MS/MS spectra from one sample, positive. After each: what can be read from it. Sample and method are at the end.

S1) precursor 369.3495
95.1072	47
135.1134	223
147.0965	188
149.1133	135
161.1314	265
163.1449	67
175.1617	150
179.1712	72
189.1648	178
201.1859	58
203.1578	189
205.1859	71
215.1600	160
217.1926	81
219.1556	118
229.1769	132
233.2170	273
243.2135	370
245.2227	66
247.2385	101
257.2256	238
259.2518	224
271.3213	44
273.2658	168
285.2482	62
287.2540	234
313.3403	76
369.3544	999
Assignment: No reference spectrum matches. No formula scored well. Small ions: 161.1314 C12H17+. RT = 27.6 min

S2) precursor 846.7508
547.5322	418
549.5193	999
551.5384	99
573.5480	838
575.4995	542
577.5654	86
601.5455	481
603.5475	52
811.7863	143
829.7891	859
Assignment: Ion formula C53H100NO6+; adduct and structure open. This scan alone may not settle the call. RT = 27.4 min

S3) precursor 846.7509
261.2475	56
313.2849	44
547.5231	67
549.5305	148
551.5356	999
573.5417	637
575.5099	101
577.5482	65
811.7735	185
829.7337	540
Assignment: Best ion formula, uncertain: C53H100NO6+. RT = 27.5 min

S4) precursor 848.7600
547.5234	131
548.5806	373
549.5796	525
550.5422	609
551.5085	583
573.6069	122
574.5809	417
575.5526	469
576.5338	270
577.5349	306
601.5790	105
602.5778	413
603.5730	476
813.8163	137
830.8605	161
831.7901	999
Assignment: Best ion formula, uncertain: C53H100NO6+. The selected precursor is its M+2 isotope peak. RT = 27.3 min

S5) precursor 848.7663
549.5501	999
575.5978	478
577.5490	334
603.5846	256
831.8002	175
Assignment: Best ion formula, uncertain: C53H102NO6+. RT = 27.7 min

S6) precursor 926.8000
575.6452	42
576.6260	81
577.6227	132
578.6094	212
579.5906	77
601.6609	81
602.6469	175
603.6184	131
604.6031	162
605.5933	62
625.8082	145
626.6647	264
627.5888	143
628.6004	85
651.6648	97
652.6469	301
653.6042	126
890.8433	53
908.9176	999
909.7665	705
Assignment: Best ion formula, uncertain: C59H106NO6+. The selected precursor is its M+2 isotope peak. RT = 27.6 min

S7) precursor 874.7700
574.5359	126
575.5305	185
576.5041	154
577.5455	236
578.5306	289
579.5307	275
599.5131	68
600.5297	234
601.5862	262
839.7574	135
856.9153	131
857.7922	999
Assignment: Best ion formula, uncertain: C55H102NO6+. The selected precursor is its M+2 isotope peak. RT = 27.5 min

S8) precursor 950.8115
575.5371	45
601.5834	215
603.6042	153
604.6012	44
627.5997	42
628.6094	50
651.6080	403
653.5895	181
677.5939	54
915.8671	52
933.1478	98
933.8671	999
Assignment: Best ion formula, uncertain: C61H108NO6+. This scan alone may not settle the call. Much of the strong signal is not assigned to this ion. RT = 27.6 min

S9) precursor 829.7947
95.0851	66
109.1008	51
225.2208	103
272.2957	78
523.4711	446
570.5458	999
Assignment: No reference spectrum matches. No formula scored well. Small ions: 109.1008 C8H13+, 95.0851 C7H11+. RT = 27.6 min

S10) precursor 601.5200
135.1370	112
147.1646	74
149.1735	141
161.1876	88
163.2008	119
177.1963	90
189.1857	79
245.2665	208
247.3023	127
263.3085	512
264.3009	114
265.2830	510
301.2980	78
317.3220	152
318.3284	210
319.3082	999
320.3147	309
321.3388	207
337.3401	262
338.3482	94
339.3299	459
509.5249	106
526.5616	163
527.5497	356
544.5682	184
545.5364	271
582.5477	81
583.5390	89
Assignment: Best ion formula, uncertain: C39H69O4+. This scan alone may not settle the call. RT = 27.4 min

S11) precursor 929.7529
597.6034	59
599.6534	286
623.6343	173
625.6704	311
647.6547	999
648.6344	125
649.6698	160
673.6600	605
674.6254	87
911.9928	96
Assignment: Ion formula C59H102NaO6+; adduct and structure open. This scan alone may not settle the call. RT = 27.6 min

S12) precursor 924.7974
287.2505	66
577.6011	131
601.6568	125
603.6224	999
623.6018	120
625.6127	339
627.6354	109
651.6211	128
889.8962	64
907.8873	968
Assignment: Best ion formula, uncertain: C59H106NO6+. Much of the strong signal is not assigned to this ion. RT = 27.7 min

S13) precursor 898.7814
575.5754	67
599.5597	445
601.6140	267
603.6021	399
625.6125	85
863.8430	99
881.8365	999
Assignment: Best ion formula, uncertain: C57H104NO6+. RT = 27.5 min

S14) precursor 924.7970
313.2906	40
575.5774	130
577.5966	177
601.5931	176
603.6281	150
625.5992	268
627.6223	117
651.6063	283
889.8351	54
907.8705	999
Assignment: Best ion formula, uncertain: C59H106NO6+. RT = 27.6 min

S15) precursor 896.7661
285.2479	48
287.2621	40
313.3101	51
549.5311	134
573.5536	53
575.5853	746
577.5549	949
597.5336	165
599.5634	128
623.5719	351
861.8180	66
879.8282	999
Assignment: Best ion formula, uncertain: C57H102NO6+. RT = 27.3 min

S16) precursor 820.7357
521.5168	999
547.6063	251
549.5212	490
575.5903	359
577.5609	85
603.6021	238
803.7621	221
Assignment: Best ion formula, uncertain: C51H98NO6+. This scan alone may not settle the call. RT = 27.2 min.
Peak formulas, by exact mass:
  549.5212 C36H69O3+

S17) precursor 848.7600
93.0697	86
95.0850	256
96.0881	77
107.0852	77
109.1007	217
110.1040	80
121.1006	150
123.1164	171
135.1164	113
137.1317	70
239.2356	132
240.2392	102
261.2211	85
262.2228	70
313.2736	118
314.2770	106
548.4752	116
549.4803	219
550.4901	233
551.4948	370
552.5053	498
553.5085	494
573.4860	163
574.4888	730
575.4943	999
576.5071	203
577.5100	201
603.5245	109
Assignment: Ion formula C53H100NO6+; adduct and structure open. The selected precursor is its M+2 isotope peak. RT = 27.4 min

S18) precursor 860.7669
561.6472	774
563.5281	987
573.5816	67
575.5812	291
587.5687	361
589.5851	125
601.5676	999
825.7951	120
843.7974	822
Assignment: Best ion formula, uncertain: C54H102NO6+. RT = 27.5 min

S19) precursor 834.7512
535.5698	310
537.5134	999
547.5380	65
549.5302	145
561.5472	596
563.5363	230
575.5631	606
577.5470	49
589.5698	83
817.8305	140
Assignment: Best ion formula, uncertain: C52H100NO6+. RT = 27.5 min.
Peak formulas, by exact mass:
  563.5363 C37H71O3+

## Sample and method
Organism or sample type: Homo sapiens
Acquired on: LTQ Velos ETD
Sample: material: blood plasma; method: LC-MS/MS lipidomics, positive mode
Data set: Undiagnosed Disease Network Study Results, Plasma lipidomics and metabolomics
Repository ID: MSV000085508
